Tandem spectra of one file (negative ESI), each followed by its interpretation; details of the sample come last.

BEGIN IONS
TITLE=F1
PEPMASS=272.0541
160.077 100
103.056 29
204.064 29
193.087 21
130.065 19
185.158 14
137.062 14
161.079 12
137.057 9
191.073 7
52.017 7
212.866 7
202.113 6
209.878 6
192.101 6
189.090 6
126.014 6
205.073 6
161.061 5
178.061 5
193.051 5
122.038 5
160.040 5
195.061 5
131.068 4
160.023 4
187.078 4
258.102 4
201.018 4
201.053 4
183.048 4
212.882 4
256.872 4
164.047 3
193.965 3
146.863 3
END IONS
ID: C12H11NNaO5-; most likely C11H11NO3 as [M-H+HCOONa]-. No structure assigned. This ion alone may not settle the call. RT 242 s. Energy setting: 15.
Annotated peaks: 52.017: CH3NNa- | 103.056: C8H7- | 137.062: C8H9O2- | 160.040: C9H6NO2- | 160.077: C10H10NO- | 161.061: C10H9O2- | 193.051: C10H9O4-

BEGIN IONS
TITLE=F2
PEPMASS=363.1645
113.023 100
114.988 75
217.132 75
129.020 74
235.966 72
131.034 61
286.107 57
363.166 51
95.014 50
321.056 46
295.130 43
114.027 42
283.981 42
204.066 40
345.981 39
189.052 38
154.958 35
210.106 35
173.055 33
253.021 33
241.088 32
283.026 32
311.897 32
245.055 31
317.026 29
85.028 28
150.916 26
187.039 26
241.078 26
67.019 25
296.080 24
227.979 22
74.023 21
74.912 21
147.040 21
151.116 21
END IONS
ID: Tentative composition C16H27O9-. A better scan would help confirm this. Much of the strong signal is not assigned to this ion. RT 215 s. Energy setting: 15.

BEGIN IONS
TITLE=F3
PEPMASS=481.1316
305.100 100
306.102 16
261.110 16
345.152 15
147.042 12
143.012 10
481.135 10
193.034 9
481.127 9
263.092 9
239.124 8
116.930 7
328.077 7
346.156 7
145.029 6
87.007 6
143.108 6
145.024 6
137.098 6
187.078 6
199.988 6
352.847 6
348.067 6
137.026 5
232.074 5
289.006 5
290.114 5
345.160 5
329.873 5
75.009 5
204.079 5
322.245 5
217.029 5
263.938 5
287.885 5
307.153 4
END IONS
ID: Tentative composition C20H26NaO12-. This ion alone may not settle the call. RT 235 s. Energy setting: 15.
Annotated peaks: 75.009: C2H3O3- | 137.026: C7H5O3- | 137.098: C9H13O- | 143.012: C7H4NaO2- | 143.108: C8H15O2- | 145.029: C9H5O2- | 147.042: C7H8NaO2- | 187.078: C12H11O2- | 193.034: C4H10NaO7- | 261.110: C13H18NaO4- | 305.100: C14H18NaO6- | 481.135: C20H26NaO12- (precursor)

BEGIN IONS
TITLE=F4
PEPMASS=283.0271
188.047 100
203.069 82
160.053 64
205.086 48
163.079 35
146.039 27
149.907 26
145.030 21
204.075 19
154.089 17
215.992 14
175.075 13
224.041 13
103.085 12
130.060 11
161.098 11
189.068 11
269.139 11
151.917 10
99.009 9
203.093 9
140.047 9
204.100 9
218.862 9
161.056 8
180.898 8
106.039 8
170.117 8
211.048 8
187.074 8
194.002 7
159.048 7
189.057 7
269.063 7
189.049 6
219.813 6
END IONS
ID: Tentative composition C12H11O6S-. A better scan would help confirm this. Much of the strong signal is not assigned to this ion. RT 206 s. Energy setting: 15.

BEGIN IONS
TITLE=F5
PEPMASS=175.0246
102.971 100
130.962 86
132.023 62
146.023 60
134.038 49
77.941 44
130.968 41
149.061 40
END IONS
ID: Tentative composition C6H7O6-. A better scan would help confirm this. Much of the strong signal is not assigned to this ion. The spectrum may be mixed. RT 238 s. Energy setting: 15.

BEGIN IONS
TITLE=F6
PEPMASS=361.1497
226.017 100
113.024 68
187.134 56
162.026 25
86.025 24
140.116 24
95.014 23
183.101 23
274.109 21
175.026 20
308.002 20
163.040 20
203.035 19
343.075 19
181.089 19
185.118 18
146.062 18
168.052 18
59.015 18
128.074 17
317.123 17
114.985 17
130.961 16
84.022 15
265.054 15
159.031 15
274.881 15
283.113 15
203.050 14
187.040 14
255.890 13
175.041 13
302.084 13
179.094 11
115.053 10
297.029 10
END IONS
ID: Tentative composition C16H25O9-. Much of the strong signal is not assigned to this ion. RT 223 s. Energy setting: 15.

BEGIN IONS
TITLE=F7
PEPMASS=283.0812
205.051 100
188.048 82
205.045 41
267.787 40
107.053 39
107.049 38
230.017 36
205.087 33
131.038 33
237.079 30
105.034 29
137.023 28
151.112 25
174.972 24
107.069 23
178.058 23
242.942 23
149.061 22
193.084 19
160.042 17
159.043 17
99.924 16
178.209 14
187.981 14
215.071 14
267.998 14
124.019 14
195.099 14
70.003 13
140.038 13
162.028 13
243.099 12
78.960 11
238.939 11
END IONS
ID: Tentative composition C13H15O7-. Much of the strong signal is not assigned to this ion. RT 177 s. Energy setting: 15.

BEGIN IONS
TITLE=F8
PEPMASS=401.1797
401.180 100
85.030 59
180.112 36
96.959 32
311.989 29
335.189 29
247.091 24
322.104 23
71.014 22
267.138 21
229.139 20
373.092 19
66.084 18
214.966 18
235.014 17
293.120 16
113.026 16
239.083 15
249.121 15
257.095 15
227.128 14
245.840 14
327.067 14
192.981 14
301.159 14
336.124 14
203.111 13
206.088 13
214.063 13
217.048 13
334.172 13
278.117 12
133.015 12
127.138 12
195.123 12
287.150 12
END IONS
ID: Tentative composition C19H29O9-. A better scan would help confirm this. Much of the strong signal is not assigned to this ion. RT 194 s. Energy setting: 15.

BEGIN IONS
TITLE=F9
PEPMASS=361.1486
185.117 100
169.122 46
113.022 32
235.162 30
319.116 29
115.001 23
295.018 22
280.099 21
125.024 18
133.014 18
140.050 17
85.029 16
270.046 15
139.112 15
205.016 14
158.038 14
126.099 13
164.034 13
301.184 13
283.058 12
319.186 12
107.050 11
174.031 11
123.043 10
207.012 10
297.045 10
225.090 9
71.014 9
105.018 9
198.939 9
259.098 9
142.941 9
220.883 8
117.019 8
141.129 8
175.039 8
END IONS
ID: Tentative composition C16H25O9-. Much of the strong signal is not assigned to this ion. RT 201 s. Energy setting: 15.

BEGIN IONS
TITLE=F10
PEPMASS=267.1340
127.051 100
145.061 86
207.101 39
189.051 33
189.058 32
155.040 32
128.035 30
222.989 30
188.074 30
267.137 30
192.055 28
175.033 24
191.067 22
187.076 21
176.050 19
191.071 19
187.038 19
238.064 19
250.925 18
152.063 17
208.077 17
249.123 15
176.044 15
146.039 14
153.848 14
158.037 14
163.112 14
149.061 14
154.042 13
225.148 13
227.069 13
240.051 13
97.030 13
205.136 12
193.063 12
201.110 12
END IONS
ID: Tentative composition C13H19N2O4-. A better scan would help confirm this. RT 197 s. Energy setting: 15.

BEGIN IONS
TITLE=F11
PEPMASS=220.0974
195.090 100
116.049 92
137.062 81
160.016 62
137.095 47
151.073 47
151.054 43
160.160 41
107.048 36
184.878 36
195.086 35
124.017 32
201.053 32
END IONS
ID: Tentative composition C12H14NO3-. RT 201 s. Energy setting: 15.
Annotated peaks: 116.049: C8H6N- | 137.062: C8H9O2-

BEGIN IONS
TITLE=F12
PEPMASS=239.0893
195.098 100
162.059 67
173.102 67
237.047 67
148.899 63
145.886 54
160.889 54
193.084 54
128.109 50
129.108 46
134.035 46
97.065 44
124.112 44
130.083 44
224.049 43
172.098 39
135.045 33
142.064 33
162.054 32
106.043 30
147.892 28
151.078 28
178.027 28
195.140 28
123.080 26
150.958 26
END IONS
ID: Tentative composition C10H16NaO5-. This ion alone may not settle the call. Much of the strong signal is not assigned to this ion. RT 198 s. Energy setting: 15.

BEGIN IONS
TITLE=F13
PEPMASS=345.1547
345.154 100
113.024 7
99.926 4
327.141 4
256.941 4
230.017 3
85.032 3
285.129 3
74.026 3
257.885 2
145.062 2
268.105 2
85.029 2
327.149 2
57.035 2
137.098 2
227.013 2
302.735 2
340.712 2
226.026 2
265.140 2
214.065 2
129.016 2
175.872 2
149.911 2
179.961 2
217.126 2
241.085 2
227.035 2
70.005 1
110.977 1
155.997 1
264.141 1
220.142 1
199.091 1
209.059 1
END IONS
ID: Tentative composition C16H25O8-. A better scan would help confirm this. RT 234 s. Energy setting: 15.

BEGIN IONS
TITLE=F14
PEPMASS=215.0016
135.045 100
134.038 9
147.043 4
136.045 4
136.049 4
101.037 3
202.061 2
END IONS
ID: C8H7O5S-; most likely C8H8O5S as [M-H]-. No structure assigned. A better scan would help confirm this. RT 218 s. Energy setting: 15.
Structure candidates for C8H8O5S [M-H]-, most likely first: (5-ethenyl-2-hydroxyphenyl)oxidanesulfonic acid, C=Cc1ccc(O)c(OS(=O)(=O)O)c1: 0.16 | (4-ethenyl-2-hydroxyphenyl) hydrogen sulfate, C=Cc1ccc(OS(=O)(=O)O)c(O)c1 (in silico): 0.04 | something else: 0.80
Annotated peaks: 135.045: C8H7O2-

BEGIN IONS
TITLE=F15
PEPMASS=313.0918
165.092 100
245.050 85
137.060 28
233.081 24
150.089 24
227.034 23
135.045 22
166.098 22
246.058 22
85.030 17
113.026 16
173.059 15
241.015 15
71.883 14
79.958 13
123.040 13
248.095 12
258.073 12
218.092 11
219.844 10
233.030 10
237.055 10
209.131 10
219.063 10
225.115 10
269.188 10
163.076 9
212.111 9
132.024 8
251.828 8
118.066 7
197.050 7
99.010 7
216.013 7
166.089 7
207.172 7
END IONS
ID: Tentative composition C14H17O8-. A better scan would help confirm this. RT 214 s. Energy setting: 15.

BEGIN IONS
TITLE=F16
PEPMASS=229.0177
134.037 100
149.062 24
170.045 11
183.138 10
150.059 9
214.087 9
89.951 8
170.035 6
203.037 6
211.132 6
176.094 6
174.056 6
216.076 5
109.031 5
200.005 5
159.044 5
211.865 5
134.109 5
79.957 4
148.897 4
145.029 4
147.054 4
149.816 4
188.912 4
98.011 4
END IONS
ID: Tentative composition C9H9O5S-. RT 243 s. Energy setting: 15.
Structure candidates for C9H10O5S [M-H]-, most likely first: 4-vinylguaiacol sulfate, C=Cc1ccc(OS(=O)(=O)O)c(OC)c1: 0.15 | (5-ethenyl-2-methoxyphenyl) hydrogen sulfate, C=Cc1ccc(OC)c(OS(=O)(=O)O)c1 (in silico): 0.04 | something else: 0.81
Annotated peaks: 109.031: C6H5O2-

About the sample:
MS platform: Waters SYNAPT G2-S
